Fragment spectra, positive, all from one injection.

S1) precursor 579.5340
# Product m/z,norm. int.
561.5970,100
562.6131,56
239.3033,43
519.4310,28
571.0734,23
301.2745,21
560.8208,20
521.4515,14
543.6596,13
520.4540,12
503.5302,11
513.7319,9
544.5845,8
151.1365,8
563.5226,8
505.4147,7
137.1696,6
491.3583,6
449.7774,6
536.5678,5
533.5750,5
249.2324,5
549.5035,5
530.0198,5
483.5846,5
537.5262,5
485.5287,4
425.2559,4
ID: The ion is C37H71O4+. A better scan would help confirm this. RT 4669 s.

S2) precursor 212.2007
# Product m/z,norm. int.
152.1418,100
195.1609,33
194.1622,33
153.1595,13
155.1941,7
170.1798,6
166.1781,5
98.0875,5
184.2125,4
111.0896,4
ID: Tentative composition C13H26NO+. Much of the strong signal is not assigned to this ion. RT 4673 s.

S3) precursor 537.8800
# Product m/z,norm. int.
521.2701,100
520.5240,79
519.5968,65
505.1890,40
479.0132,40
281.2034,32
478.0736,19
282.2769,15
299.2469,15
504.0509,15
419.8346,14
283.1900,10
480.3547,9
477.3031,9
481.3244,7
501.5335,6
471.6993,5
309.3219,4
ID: Reads as inorganic or metal-containing ion. A better scan would help confirm this. RT 4647 s.

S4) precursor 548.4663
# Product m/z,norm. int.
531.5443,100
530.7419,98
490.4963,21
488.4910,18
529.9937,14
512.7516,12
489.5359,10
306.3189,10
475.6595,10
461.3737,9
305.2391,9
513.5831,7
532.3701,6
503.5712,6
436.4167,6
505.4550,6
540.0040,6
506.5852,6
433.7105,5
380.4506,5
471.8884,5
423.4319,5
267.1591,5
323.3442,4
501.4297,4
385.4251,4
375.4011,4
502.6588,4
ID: Tentative composition C34H62NO4+. A better scan would help confirm this. RT 4629 s.

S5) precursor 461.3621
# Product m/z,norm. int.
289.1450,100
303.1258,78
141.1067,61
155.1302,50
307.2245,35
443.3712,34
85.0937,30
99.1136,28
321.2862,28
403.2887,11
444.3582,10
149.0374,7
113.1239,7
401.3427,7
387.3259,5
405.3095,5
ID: The ion is C29H49O4+. A better scan would help confirm this. Much of the strong signal is not assigned to this ion. RT 4627 s.

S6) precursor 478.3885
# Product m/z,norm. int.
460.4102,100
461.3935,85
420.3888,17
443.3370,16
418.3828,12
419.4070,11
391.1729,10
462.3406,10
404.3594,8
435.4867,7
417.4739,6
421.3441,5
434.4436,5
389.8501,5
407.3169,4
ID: Tentative composition C29H52NO4+. RT 4643 s.

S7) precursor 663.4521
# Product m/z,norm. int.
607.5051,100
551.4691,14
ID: The ion is C42H64O4P+. A better scan would help confirm this. Much of the strong signal is not assigned to this ion. RT 4634 s.

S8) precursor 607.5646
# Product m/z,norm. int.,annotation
95.0857,100,C7H11+
109.1013,73,C8H13+
97.1013,42,C7H13+
123.1169,34,C9H15+
111.1170,24,C8H15+
495.2665,20,
137.1325,14,C10H17+
439.2028,12,
267.2683,9,C18H35O+
151.1481,5,C11H19+
249.2575,5,C18H33+
ID: The ion is C39H75O4+. Class: Glycerolipids. RT 4645 s.

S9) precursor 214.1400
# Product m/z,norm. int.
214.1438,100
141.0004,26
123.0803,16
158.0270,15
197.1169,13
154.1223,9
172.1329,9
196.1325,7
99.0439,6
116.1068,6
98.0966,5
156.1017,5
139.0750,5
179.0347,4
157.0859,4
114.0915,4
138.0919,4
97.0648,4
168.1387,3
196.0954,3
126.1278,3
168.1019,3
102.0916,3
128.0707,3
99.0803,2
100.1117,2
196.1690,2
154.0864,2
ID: Small ions: 102.0916 C5H12NO+, 100.1117 C6H14N+. RT 4662 s.

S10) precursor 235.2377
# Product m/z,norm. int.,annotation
118.1228,100,C6H16NO+
132.1384,5,C7H18NO+
ID: The ion is C12H31N2O2+. A better scan would help confirm this. RT 4609 s.

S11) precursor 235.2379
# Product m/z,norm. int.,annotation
118.1227,100,C6H16NO+
ID: Tentative composition C12H31N2O2+. RT 4670 s.

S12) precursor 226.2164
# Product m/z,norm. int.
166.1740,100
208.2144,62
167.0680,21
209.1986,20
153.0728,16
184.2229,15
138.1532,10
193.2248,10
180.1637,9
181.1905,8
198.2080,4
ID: The ion is C14H28NO+. A better scan would help confirm this. Much of the strong signal is not assigned to this ion. RT 4631 s.

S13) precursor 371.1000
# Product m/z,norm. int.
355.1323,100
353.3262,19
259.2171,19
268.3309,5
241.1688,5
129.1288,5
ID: Reads as siloxane background ion. A better scan would help confirm this. RT 4624 s.

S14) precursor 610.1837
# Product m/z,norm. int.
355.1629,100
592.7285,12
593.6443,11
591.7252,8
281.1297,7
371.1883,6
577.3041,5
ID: Reads as siloxane background ion. A better scan would help confirm this. RT 4653 s.

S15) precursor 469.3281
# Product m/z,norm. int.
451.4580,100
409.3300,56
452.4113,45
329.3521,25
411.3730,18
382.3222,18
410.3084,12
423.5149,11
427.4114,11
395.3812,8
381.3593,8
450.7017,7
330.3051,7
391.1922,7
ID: Tentative composition C28H46NaO4+. This ion alone may not settle the call. RT 4638 s.

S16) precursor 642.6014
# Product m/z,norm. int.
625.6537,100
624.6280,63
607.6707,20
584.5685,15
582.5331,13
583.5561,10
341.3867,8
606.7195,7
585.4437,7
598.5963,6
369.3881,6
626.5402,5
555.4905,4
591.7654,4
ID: Tentative composition C39H80NO5+. RT 4679 s.

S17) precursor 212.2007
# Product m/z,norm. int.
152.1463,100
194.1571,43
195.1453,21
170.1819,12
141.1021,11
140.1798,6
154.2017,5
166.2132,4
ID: Tentative composition C13H26NO+. Much of the strong signal is not assigned to this ion. RT 4611 s.

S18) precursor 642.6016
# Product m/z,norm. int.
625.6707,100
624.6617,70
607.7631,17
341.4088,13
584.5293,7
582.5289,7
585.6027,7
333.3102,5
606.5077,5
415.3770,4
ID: Tentative composition C39H80NO5+. RT 4617 s.

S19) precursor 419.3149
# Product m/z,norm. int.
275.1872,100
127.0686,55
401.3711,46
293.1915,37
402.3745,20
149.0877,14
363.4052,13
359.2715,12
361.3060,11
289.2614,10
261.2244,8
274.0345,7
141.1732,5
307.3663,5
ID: Tentative composition C26H43O4+. A better scan would help confirm this. Much of the strong signal is not assigned to this ion. RT 4637 s.

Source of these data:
Sample origin: Mus musculus; MERS coronavirus
Mass spectrometer: LTQ Orbitrap Velos
Study design: Lipidomics of lungs from hDPP4 transgenic mice infected with mouse-adapted icMERS-CoV at two doses, compared with mock-infected controls, sampled on days 2, 4 and 7. The study is part of a multi-omics compendium of host responses to viral infection.
Sample metadata: method: lipidomics LC-MS/MS positive mode, LTQ Orbitrap Velos, HSS T3; strain: C57BL/6J-hDPP4; time: day 7; treatment: icMERS-CoV MA1 infection, 5x10^4 pfu; dose: 5x10^4 pfu; material: lung
Data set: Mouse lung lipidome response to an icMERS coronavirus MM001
